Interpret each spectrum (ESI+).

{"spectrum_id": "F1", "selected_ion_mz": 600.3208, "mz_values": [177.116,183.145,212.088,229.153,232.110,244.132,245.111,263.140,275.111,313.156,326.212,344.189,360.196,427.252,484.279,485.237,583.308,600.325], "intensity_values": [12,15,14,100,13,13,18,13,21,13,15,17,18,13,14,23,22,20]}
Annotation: Formula: undetermined. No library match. Observed at 3.9 min.

{"spectrum_id": "F2", "selected_ion_mz": 493.2646, "mz_values": [116.070,194.115,195.126,215.137,216.127,223.143,224.154,229.150,251.142,269.149,279.130,280.132,348.195,376.188,408.197,447.259,475.257,493.267], "intensity_values": [15,84,12,10,10,100,12,17,26,26,67,9,34,35,9,14,15,75], "assignment": ["C5H10NO2+","","","C10H19N2O3+","","C12H19N2O2+","","","","C13H21N2O4+","C9H19N4O6+","","","C19H26N3O5+","C21H30NO7+ (C3H7N3 lost)","C23H35N4O5+ (CH2O2 lost)","C24H35N4O6+ (H2O lost)","C24H37N4O7+ precursor"]}
Annotation: Likely formula C24H36N4O7 ([M+H]+, ion C24H37N4O7+). Estimated probability 0.82. Observed at 4.0 min.

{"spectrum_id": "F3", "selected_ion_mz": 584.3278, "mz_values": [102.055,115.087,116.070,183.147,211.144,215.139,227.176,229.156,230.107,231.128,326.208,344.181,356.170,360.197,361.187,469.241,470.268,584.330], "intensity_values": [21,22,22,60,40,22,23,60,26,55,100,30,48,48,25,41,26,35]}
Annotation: Small ions: 116.070 C5H10NO2+, 115.087 C5H11N2O+, 102.055 C4H8NO2+. Formula: undetermined. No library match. Observed at 4.0 min.

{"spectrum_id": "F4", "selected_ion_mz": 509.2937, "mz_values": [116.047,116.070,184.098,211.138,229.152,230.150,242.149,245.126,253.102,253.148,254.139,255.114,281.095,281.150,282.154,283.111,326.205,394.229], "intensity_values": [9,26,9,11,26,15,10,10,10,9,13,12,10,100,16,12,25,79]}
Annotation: Small ions: 116.070 C5H10NO2+. Formula: undetermined. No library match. Observed at 4.1 min.

{"spectrum_id": "F5", "selected_ion_mz": 163.0743, "mz_values": [91.057,104.876,105.033,107.015,107.050,108.055,134.080,135.078,136.082], "intensity_values": [7,5,39,7,100,23,8,69,8], "assignment": ["","","C7H5O+ (C3H6O lost)","","C7H7O+ (C3H4O lost)","","","",""]}
Annotation: Ion formula C10H11O2+; adduct and structure open. A better scan would help confirm this. Estimated probability 0.97. Observed at 4.1 min.

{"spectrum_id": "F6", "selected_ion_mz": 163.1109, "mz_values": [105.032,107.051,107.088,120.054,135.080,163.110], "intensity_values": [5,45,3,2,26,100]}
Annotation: Ion formula C11H15O+; adduct and structure open. A better scan would help confirm this. Observed at 4.1 min.

{"spectrum_id": "F7", "selected_ion_mz": 230.1735, "mz_values": [85.981,86.096,87.096,99.084,116.054,132.102,133.103,181.096,182.103,183.081,184.174,194.075,197.127,211.252,212.119,212.163,213.082,230.174], "intensity_values": [10,46,7,8,9,100,17,18,6,8,39,6,5,9,5,27,5,72], "assignment": ["","C5H12N+","","","","C6H14NO2+ (C6H10O lost)","","","","","","","","","","C12H22NO2+ (H2O lost)","","C12H24NO3+ precursor"]}
Annotation: Likely formula C12H23NO3 ([M+H]+, ion C12H24NO3+). Class: Carboxylic acids and derivatives. A better scan would help confirm this. Estimated probability 0.92. Observed at 4.2 min.

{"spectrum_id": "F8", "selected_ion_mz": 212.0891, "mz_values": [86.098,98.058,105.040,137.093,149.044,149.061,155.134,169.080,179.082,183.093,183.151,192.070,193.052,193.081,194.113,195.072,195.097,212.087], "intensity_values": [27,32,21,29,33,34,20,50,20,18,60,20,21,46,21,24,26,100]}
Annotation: Tentative composition C13H11N2O+. The selected precursor is its M+1 isotope peak. Observed at 4.3 min.

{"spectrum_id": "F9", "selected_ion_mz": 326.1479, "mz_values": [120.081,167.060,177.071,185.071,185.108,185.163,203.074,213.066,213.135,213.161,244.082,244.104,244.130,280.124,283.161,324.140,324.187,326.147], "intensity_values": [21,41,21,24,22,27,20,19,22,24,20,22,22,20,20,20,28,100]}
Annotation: Tentative composition C18H20N3O3+. A better scan would help confirm this. Observed at 4.4 min.

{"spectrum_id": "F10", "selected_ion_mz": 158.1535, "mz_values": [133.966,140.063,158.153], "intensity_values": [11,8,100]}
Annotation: Tentative composition C9H20NO+. A better scan would help confirm this. Observed at 4.4 min.

{"spectrum_id": "F11", "selected_ion_mz": 648.3119, "mz_values": [117.064,118.083,127.085,134.077,153.138,200.103,235.099,237.021,238.118,314.210,351.187,367.136,390.092,421.115,588.263,632.172,646.324,648.305], "intensity_values": [23,25,25,28,23,29,23,25,33,22,26,23,23,25,26,25,35,100], "assignment": ["","","","","C9H17N2+","","","","","","","","","","","","","C31H43N7NaO7+ precursor"]}
Annotation: Likely formula C31H43N7O7 ([M+Na]+, ion C31H43N7NaO7+). Another ion of the same compound would help confirm this. Estimated probability 0.83. Observed at 4.4 min.

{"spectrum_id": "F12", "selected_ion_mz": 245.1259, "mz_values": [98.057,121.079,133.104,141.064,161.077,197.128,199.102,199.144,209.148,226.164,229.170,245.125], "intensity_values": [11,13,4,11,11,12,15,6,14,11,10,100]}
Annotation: Tentative composition C14H17N2O2+. A better scan would help confirm this. Observed at 4.5 min.

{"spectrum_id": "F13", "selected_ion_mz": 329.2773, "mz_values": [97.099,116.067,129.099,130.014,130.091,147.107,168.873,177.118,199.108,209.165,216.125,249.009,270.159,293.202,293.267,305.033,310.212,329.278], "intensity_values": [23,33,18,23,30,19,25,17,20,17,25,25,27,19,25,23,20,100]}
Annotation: Tentative composition C18H37N2O3+. A better scan would help confirm this. Some main peaks are unassigned, so the spectrum may be mixed. Observed at 4.5 min.

{"spectrum_id": "F14", "selected_ion_mz": 579.2745, "mz_values": [116.069,188.105,193.136,206.124,223.157,227.083,228.144,229.157,263.131,269.126,296.178,327.218,335.155,366.087,382.113,391.199,397.205,515.281], "intensity_values": [35,32,36,32,38,32,36,100,34,36,36,40,47,35,32,33,35,35], "assignment": ["","","","C9H17N3NaO+","","","","","","","","","","","","","",""]}
Annotation: Tentative composition C29H40N4NaO7+. Another ion of the same compound would help confirm this. Estimated probability 0.61. Observed at 4.6 min.

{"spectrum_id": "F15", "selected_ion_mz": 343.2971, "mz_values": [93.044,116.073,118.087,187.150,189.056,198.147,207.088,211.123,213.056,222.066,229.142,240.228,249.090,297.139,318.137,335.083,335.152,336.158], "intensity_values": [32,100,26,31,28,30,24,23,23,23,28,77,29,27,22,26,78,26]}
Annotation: Tentative composition C19H39N2O3+. A better scan would help confirm this. Some main peaks are unassigned, so the spectrum may be mixed. Observed at 4.6 min.

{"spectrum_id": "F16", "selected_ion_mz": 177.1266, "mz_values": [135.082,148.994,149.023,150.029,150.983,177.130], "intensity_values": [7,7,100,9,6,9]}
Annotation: Tentative composition C10H18NaO+. Another ion of the same compound would help confirm this. Some main peaks are unassigned, so the spectrum may be mixed. Observed at 4.7 min.

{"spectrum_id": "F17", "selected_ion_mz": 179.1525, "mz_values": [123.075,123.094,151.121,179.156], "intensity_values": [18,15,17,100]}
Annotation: Tentative composition C11H19N2+. A better scan would help confirm this. Observed at 4.8 min.

{"spectrum_id": "F18", "selected_ion_mz": 739.4166, "mz_values": [146.108,183.147,185.054,200.122,206.053,211.148,229.155,230.158,273.131,301.127,341.215,342.240,398.177,439.283,511.269,513.311,659.337,739.427], "intensity_values": [10,13,9,11,11,12,100,22,40,31,12,13,36,24,27,13,11,24], "assignment": ["","","","","","C16H19+","C11H21N2O3+","","","","","","","","","","",""]}
Annotation: Likely formula C37H54N8O8 ([M+H]+, ion C37H55N8O8+). A better scan would help confirm this. Estimated probability 0.73. Observed at 4.8 min.

{"spectrum_id": "F19", "selected_ion_mz": 132.1010, "mz_values": [86.086,86.096,132.103], "intensity_values": [23,23,100], "assignment": ["","C5H12N+ (CH2O2 lost)","C6H14NO2+ precursor"]}
Annotation: Likely formula C6H13NO2 ([M+H]+, ion C6H14NO2+). Class: Carboxylic acids and derivatives. A better scan would help confirm this. Estimated probability 0.85. Observed at 4.8 min.
Chance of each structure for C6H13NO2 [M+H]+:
- 0.24 Isoleucine, CCC(C)C(N)C(=O)O
- 0.03 Leucine, CC(C)CC(N)C(=O)O
- 0.73 none of these

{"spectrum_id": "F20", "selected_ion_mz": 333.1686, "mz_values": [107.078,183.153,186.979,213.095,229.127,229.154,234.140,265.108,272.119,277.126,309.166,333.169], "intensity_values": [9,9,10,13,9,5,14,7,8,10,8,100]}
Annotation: Tentative composition C17H26NaO5+. Another ion of the same compound would help confirm this. Observed at 4.9 min.

{"spectrum_id": "F21", "selected_ion_mz": 191.1418, "mz_values": [91.052,107.011,107.048,121.041,121.065,121.972,134.939,135.080,136.081,149.060,149.098,150.098,164.104,172.081,191.143], "intensity_values": [1,1,12,1,3,1,1,33,1,1,18,1,1,2,100], "assignment": ["","","C7H7O+ (C6H12 lost)","","C8H9O+ (C5H10 lost)","","","C9H11O+ (C4H8 lost)","","","","","","","C13H19O+ precursor"]}
Annotation: Ion formula C13H19O+; adduct and structure open. A better scan would help confirm this. Estimated probability 0.97. Observed at 5.0 min.

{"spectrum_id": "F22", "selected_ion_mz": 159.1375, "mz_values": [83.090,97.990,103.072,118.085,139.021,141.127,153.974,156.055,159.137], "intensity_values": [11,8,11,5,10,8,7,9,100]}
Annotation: Likely formula C9H18O2 ([M+H]+, ion C9H19O2+). Observed at 5.1 min.

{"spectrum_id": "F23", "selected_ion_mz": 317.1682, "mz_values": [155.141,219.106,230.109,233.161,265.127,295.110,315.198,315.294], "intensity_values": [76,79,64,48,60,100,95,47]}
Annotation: Ion formula C17H26NaO4+; adduct and structure open. Another ion of the same compound would help confirm this. Observed at 5.1 min.

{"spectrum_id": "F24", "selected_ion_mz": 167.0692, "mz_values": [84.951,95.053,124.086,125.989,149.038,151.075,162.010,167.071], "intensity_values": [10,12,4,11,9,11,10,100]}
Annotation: Tentative composition C9H11O3+. A better scan would help confirm this. Observed at 5.2 min.

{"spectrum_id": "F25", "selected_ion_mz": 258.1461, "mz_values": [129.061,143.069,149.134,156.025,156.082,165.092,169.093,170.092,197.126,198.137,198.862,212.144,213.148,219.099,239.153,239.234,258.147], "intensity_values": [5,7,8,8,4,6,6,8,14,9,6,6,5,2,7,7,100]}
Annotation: Tentative composition C16H20NO2+. A better scan would help confirm this. Observed at 5.5 min.

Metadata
Organism or sample type: Staphylococcus hominis
Mass spectrometer: maXis
Study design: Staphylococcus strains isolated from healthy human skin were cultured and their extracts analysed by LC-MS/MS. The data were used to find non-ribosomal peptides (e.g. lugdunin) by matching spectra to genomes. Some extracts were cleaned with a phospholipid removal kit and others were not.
Material: bacterial culture supernatant extract
Extract: methanol
Medium: Tryptic Soy Broth
Setting: healthy human skin isolate
Study: Staphylococcus healthy skin isolates
